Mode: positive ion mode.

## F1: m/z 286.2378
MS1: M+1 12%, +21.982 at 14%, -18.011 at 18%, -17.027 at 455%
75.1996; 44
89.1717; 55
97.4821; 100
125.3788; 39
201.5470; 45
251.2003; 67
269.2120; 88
Ion formula C16H32NO3+; adduct and structure open. Much of the strong signal is not assigned to this ion. Retention 23.7 min. Collision energy 25.

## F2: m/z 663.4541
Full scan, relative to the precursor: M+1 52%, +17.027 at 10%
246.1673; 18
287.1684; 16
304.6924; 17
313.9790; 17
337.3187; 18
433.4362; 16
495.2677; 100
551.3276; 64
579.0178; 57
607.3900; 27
[M+H]+ of C42H63O4P; a weak lead is Tris(2,4-di-tert-butylphenyl)phosphate, CC(C)(C)c1ccc(OP(=O)(Oc2ccc(C(C)(C)C)cc2C(C)(C)C)Oc2ccc(C(C)(C)C)cc2C(C)(C)C)c(C(C)(C)C)c1 or something close to it. Retention 23.8 min. Collision energy 25.

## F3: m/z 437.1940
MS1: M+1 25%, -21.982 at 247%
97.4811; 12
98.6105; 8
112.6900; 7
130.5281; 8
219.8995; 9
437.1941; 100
Tentative composition C24H30NaO6+. This ion alone may not settle the call. Retention 23.8 min. Collision energy 25.

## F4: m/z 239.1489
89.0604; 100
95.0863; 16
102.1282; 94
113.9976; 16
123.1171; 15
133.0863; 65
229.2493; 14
Tentatively pentaethylene glycol, OCCOCCOCCOCCOCCO (C10H22O6, [M+H]+). The spectrum may be mixed. Retention 23.8 min. Collision energy 25.
Structure candidates for C10H22O6 [M+H]+, most likely first: pentaethylene glycol, OCCOCCOCCOCCOCCO 61%; none of these 39%
Peak assignments: 89.0604 = C4H9O2+; 95.0863 = C7H11+; 123.1171 = C9H15+; 133.0863 = C6H13O3+

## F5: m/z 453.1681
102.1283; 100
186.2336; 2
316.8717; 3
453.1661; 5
Tentative composition C24H30KO6+. This ion alone may not settle the call. Much of the strong signal is not assigned to this ion. The spectrum may be mixed. Retention 23.8 min. Collision energy 25.

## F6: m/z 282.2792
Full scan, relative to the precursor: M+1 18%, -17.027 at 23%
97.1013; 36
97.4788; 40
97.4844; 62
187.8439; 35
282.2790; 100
Ion formula C18H36NO+; adduct and structure open. A better scan would help confirm this. Much of the strong signal is not assigned to this ion. Retention 23.7 min. Collision energy 25.

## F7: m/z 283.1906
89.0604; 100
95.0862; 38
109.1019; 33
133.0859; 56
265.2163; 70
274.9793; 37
Tentative composition C16H27O4+. A better scan would help confirm this. The spectrum may be mixed. Retention 23.8 min. Collision energy 25.
Peak assignments: 95.0862 = C7H11+; 109.1019 = C8H13+

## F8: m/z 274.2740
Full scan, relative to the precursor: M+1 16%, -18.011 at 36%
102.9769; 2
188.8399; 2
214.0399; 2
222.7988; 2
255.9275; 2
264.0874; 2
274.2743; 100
Tentative composition C16H36NO2+. Retention 23.8 min. Collision energy 25.

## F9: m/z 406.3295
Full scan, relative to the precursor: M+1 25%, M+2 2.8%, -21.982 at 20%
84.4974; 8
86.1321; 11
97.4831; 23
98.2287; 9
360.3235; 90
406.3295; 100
Tentative composition C23H45NNaO3+. A better scan would help confirm this. Retention 23.8 min. Collision energy 25.

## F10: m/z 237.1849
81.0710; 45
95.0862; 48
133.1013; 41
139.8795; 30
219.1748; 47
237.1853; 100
Ion C15H25O2+, likely [M+H]+ of C15H24O2; structure open. Class: Prenol lipids. The spectrum may be mixed. Retention 23.8 min. Collision energy 25.
Structure candidates for C15H24O2 [M+H]+, most likely first: Capsidiol, C=C(C)C1CC=C2C(O)CC(O)C(C)C2(C)C1 33%; C=C1C2C(O)CC3C2C(C)(C)C(O)CCC13C 8%; CC1CC2=C(COC2)C(O)C2CC(C)(C)CC12 5%; none of these 54%
Peak assignments: 81.0710 = C6H9+; 95.0862 = C7H11+; 133.1013 = C10H13+; 219.1748 = C15H23O+ (loss of H2O); 237.1853 = C15H25O2+ precursor

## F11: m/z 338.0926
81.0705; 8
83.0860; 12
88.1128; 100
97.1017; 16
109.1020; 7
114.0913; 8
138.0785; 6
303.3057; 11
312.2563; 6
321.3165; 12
Low-mass fragments fit 138.0785 C5H8N5+, 109.1020 C8H13+, 97.1017 C7H13+, 88.1128 C5H14N+, 83.0860 C6H11+, 81.0705 C6H9+. No confident formula. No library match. The spectrum may be mixed. Retention 23.9 min. Collision energy 25.

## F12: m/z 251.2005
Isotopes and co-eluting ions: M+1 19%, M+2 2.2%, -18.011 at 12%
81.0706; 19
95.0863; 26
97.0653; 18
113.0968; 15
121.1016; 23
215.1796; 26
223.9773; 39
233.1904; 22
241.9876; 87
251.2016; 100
Ion formula C16H27O2+; adduct and structure open. Retention 23.8 min. Collision energy 25.
Peak assignments: 81.0706 = C6H9+; 95.0863 = C7H11+; 97.0653 = C6H9O+; 113.0968 = C7H13O+; 121.1016 = C9H13+; 215.1796 = C16H23+ (loss of 2 H2O); 233.1904 = C16H25O+ (loss of H2O); 251.2016 = C16H27O2+ precursor

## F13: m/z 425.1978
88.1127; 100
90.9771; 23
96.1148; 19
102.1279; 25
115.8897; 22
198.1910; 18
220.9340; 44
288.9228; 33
Low-mass fragments fit 102.1279 C6H16N+, 88.1127 C5H14N+. No confident formula. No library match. The spectrum may be mixed. Retention 23.8 min. Collision energy 25.

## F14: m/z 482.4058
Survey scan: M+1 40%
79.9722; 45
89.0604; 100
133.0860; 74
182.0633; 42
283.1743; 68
Ion C25H56NO7+, likely [M+NH4]+ of C25H52O7; structure open. Class: Organooxygen compounds. A better scan would help confirm this. Retention 23.8 min. Collision energy 25.
Structure candidates for C25H52O7 [M+NH4]+, most likely first: CCCCCCCCCCCCCOCCOCCOCCOCCOCCOCCO 23%; CCCCCCCCCCCC(C)OCCOCCOCCOCCOCCOCCO (in silico) 5%; none of these 72%

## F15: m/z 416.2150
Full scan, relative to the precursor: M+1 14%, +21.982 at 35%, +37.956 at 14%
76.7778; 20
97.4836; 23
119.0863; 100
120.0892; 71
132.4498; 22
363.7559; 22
Tentative composition C24H31O6+. The selected precursor is its M+1 isotope peak. Retention 23.8 min. Collision energy 25.

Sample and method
Acquired on: Thermo Q Exactive Orbitrap
Run type: pooled QC
Method: positive ion mode
Sample: sample source: Renal cancer cells (RCC4) Factor Value[Ion; chromatography: Reversed phase; ACQUITY UPLC CSH C18 (150 x 2.1mm,1.7um); material: Renal cancer cells (RCC4)
Data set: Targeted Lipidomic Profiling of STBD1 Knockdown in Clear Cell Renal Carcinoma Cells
